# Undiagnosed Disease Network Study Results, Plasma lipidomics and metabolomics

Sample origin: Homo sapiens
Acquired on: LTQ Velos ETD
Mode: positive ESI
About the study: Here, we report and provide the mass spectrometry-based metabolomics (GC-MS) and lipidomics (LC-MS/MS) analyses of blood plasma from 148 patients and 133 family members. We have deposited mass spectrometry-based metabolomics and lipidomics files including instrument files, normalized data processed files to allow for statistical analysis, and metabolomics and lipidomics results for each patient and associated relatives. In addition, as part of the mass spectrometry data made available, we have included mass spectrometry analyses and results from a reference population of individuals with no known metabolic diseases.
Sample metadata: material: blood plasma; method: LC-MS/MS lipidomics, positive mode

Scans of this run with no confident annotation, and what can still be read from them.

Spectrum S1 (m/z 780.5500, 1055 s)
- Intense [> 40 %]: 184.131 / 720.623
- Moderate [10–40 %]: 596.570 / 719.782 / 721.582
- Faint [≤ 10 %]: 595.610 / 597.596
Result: Ion formula C44H79NO8P+; adduct and structure open. A better scan would help confirm this. Some main peaks are unassigned, so the spectrum may be mixed.

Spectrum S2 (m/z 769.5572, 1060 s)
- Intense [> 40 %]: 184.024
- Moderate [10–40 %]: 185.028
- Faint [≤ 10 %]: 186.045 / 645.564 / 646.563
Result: Best ion formula, uncertain: C43H79NO8P+. What was isolated is the M+1 isotope of that ion.

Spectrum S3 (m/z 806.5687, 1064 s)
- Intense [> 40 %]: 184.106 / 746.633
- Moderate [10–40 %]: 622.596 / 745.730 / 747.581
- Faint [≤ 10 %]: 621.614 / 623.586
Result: Ion formula C46H81NO8P+; adduct and structure open. A better scan would help confirm this. Some main peaks are unassigned, so the spectrum may be mixed.

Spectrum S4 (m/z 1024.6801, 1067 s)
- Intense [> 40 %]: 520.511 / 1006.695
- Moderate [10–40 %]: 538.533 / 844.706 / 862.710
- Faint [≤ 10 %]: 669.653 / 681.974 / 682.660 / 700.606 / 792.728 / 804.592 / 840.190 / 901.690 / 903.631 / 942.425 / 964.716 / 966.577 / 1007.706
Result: Best ion formula, uncertain: C52H98NO18+. A better scan would help confirm this. Some main peaks are unassigned, so the spectrum may be mixed.

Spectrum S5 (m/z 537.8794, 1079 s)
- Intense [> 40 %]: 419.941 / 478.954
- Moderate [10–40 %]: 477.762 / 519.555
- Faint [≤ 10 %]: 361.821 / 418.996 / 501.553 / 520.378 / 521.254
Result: Likely inorganic or metal-containing ion.

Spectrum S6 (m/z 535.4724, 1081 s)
- Intense [> 40 %]: 535.472 [precursor]
- Moderate [10–40 %]: 95.085 [C7H11+] / 97.101 [C7H13+] / 109.101 [C8H13+] / 121.101 [C9H13+] / 123.117 [C9H15+] / 135.117 [C10H15+] / 191.180 [C14H23+] / 209.190 [C14H25O+]
- Faint [≤ 10 %]: 93.070 [C7H9+] / 107.085 [C8H11+] / 111.080 [C7H11O+] / 111.117 [C8H15+] / 125.133 [C9H17+] / 137.133 [C10H17+] / 149.133 [C11H17+] / 151.148 [C11H19+] / 153.127 [C10H17O+] / 235.243 [C17H31+] / 253.253 [C17H33O+] / 417.858 / 476.871
Result: Best ion formula, uncertain: C34H63O4+.

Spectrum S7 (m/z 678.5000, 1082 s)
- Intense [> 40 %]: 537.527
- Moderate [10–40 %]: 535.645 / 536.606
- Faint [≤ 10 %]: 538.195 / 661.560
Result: Likely inorganic or metal-containing ion.

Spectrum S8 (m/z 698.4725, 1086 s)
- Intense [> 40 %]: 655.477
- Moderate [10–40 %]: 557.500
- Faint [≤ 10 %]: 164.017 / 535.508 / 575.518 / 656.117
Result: Ion formula C36H70NNaO8P+; adduct and structure open. A better scan would help confirm this. Some main peaks are unassigned, so the spectrum may be mixed.
